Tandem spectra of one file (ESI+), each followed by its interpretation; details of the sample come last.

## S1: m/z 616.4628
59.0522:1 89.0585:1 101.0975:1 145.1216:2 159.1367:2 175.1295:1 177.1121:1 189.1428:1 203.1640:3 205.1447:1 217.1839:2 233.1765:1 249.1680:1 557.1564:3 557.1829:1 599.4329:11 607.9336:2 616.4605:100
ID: Tentative composition C30H66NO11+. A better scan would help confirm this. RT = 0.8 min

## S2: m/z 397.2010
101.0240:4[C4H5O3+] 107.0862:12[C8H11+] 111.0434:3[C6H7O2+] 119.0856:20[C9H11+] 129.0551:4[C6H9O3+] 133.0652:15[C9H9O+] 133.1009:2[C10H13+] 135.0804:37[C9H11O+] 145.1014:3[C11H13+] 149.0963:5[C10H13O+] 157.1024:3[C12H13+] 161.0953:3 171.1162:5[C13H15+] 199.1108:6 207.1015:28[C12H15O3+ (C12H14O2 lost)] 217.1218:4[C14H17O2+ (C10H12O3 lost)] 263.1282:29[C15H19O4+ (C9H10O lost)] 397.2018:100[C24H29O5+ (precursor)]
ID: Tentative composition C24H29O5+. RT = 1.2 min.
Ranked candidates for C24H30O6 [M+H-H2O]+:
  Dimethyldibenzylidene sorbitol, Cc1ccc(C2OC3COC(c4ccc(C)c(C)c4)OC3C(C(O)CO)O2)cc1C 0.10
  Cc1cc(C)cc(C2OC3COC(c4cc(C)cc(C)c4)OC3C(C(O)CO)O2)c1 0.03
  none of these 0.87

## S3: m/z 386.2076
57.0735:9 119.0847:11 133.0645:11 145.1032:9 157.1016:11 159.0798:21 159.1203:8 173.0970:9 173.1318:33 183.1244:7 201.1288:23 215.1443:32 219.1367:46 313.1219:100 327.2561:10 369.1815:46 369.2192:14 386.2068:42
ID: Losses from the precursor: NH3 to 369.1815. Small ions: 157.1016 C12H13+. RT = 1.2 min

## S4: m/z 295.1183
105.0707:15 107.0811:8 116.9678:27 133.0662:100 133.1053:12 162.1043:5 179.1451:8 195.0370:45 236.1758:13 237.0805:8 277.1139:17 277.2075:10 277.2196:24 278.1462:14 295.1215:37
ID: Losses from the precursor: C6H10O5 to 133.0662. Small ions: 107.0811 C3H11N2O2+, 105.0707 C8H9+. RT = 0.7 min

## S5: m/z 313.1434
91.0553:92[C7H7+] 121.0277:4[C7H5O2+ (C12H16O2 lost)] 149.0235:100[C8H5O3+ (C11H16O lost)] 205.0866:26[C12H13O3+ (C7H8O lost)] 215.1431:5[C15H19O+ (C4H2O3 lost)] 313.1446:31[C19H21O4+ (precursor)]
ID: [M+H]+ of C19H20O4; a weak lead is Benzyl butyl phthalate, CCCCOC(=O)c1ccccc1C(=O)OCc1ccccc1 or something close to it. Likely class: Benzene and substituted derivatives. RT = 1.1 min.
Ranked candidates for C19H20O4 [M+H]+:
  Benzyl butyl phthalate, CCCCOC(=O)c1ccccc1C(=O)OCc1ccccc1 0.51
  none of these 0.49

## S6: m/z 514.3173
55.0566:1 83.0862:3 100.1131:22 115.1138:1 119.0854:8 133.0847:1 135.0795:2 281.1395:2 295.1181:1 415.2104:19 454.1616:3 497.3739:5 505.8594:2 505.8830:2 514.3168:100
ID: Small ions: 119.0854 C9H11+, 100.1131 C6H14N+, 83.0862 C6H11+. Ranked ion formulas (unconfirmed): C30H44NO6+ (score 0.44, explains 57%). RT = 0.9 min

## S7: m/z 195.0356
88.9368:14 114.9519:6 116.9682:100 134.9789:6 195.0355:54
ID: Likely inorganic or metal-containing ion. RT = 1.2 min

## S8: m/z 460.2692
119.0858:67[C9H11+] 135.0803:18[C9H11O+] 281.1395:12[C15H21O5+ (C11H17NO lost)] 415.2120:86[C24H31O6+ (C2H7N lost)] 443.2054:4 460.2697:100[C26H38NO6+ (precursor)]
ID: Tentative composition C26H38NO6+. RT = 0.8 min

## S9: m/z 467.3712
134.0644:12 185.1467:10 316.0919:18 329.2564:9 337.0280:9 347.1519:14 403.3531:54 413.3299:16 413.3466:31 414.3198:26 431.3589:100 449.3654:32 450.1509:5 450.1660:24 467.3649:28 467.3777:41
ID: Tentative composition C28H51O5+. A better scan would help confirm this. RT = 1.1 min

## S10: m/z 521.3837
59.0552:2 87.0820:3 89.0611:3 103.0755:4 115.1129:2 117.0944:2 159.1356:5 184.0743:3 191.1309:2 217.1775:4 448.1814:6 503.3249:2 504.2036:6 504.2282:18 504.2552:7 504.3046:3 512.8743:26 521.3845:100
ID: Small ions: 115.1129 C7H15O+, 89.0611 C4H9O2+. RT = 1.2 min

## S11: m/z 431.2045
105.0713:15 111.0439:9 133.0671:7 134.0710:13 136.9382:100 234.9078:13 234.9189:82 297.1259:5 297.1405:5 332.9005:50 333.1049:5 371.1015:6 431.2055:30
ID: Small ions: 134.0710 C7H8N3+, 105.0713 C8H9+. RT = 0.5 min

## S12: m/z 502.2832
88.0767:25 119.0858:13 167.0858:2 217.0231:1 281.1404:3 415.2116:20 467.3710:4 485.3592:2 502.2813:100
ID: Small ions: 119.0858 C9H11+, 88.0767 C4H10NO+. Ranked ion formulas (unconfirmed): C28H40NO7+ (score 0.13, explains 82%). RT = 0.6 min

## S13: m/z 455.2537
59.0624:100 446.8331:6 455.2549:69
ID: The ion is C26H35N2O5+. This ion alone may not settle the call. RT = 1.2 min

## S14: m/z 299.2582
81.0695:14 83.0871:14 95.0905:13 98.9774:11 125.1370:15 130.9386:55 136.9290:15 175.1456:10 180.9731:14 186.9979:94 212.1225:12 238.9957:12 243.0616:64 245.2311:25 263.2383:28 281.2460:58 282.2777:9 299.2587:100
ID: The ion is C18H35O3+. A better scan would help confirm this. Much of the strong signal is not assigned to this ion. RT = 1.2 min

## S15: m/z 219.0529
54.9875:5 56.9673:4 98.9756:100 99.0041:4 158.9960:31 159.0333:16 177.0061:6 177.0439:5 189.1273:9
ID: Likely metal adduct ion. RT = 1.2 min

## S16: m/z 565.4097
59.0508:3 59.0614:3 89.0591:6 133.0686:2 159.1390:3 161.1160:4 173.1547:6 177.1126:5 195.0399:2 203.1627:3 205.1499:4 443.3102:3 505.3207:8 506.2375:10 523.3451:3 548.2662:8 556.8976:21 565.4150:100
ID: Small ions: 173.1547 C10H21O2+, 159.1390 C9H19O2+, 89.0591 C4H9O2+, 59.0614 C2H7N2+. Commonly read as 89.0591 (polyethylene glycol unit), though other structures fit. RT = 1.1 min

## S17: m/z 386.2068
83.0505:8[C5H7O+] 175.0157:5[C6H8O4P+] 257.0577:9[C11H14O5P+ (C8H19N lost)] 313.1209:94[C15H22O5P+ (C4H11N lost)] 369.1830:100[C19H30O5P+ (NH3 lost)] 386.2079:14[C19H33NO5P+ (precursor)]
ID: Tentative composition C19H33NO5P+. RT = 0.8 min

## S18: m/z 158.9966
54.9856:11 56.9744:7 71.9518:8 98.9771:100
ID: Likely inorganic or metal-containing ion. RT = 1.2 min

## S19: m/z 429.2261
59.0612:3 83.0480:3 119.0854:41[C9H11+] 133.1012:24[C10H13+] 149.0930:4 313.1178:24 369.1812:5 369.1978:27 429.2276:100[C25H33O6+ (precursor)]
ID: The ion is C25H33O6+. A better scan would help confirm this. RT = 0.8 min

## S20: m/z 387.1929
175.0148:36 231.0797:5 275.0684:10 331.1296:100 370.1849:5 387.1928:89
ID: Losses from the precursor: C4H8 to 331.1296. Ranked ion formulas (unconfirmed): C19H32O6P+ (score 0.37, explains 78%). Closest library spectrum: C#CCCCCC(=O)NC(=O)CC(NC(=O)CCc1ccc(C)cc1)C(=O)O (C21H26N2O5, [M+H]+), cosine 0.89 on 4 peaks; too weak to name it. RT = 0.8 min

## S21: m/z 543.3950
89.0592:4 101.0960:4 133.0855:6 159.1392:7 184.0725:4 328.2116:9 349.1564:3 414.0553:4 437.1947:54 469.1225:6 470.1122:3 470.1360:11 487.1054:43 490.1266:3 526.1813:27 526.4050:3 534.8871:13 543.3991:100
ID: Small ions: 159.1392 C9H19O2+, 89.0592 C4H9O2+. RT = 0.9 min

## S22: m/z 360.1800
105.0343:21[C7H5O+] 163.0755:100[C10H11O2+ (C10H15NO3 lost)] 343.1552:14[C20H23O5+ (NH3 lost)]
ID: [M+NH4]+ of C20H22O5; a weak lead is Di(propylene glycol) dibenzoate, CC(COCC(C)OC(=O)c1ccccc1)OC(=O)c1ccccc1 or something close to it. RT = 1.0 min.
Ranked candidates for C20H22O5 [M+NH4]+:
  Di(propylene glycol) dibenzoate, CC(COCC(C)OC(=O)c1ccccc1)OC(=O)c1ccccc1 0.40
  3-(3-benzoyloxypropoxy)propyl benzoate, O=C(OCCCOCCCOC(=O)c1ccccc1)c1ccccc1 0.08
  2-(2-benzoyloxypropoxy)propyl benzoate, CC(COC(=O)c1ccccc1)OCC(C)OC(=O)c1ccccc1 0.04
  2-(1-benzoyloxypropan-2-yloxy)propyl benzoate, CC(COC(=O)c1ccccc1)OC(C)COC(=O)c1ccccc1 0.03
  none of these 0.45

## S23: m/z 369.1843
83.0500:8[C5H7O+] 175.0157:7 257.0612:13 313.1193:100[C17H17N2O4+ (C4H8 lost)] 369.1829:40[C21H25N2O4+ (precursor)]
ID: Tentative composition C21H25N2O4+. RT = 0.8 min

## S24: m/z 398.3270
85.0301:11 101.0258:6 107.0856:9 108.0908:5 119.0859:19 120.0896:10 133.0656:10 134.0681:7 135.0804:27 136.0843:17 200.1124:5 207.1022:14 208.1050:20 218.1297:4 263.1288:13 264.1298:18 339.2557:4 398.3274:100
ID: Tentative composition C23H44NO4+. RT = 1.2 min

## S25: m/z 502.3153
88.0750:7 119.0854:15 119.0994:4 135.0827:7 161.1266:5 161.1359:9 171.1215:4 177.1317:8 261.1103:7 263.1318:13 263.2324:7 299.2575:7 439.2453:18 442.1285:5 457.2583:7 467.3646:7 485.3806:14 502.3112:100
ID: Losses from the precursor: C2H7N to 457.2583. Small ions: 119.0854 C9H11+, 88.0750 C4H10NO+. RT = 1.0 min

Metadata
Organism: Homo sapiens
Study design: Serum from breast cancer patients was profiled by untargeted metabolomics and lipidomics before and after 3 months of aromatase inhibitor therapy. Half of the patients stopped treatment within 6 months because of arthralgia; the other half stayed on therapy for at least 24 months without significant arthralgia. The aim is to find the effects of therapy and profile changes linked to symptoms.
Method: positive mode
Treatment: before aromatase inhibitor therapy
Time: baseline
Material: serum
Clinical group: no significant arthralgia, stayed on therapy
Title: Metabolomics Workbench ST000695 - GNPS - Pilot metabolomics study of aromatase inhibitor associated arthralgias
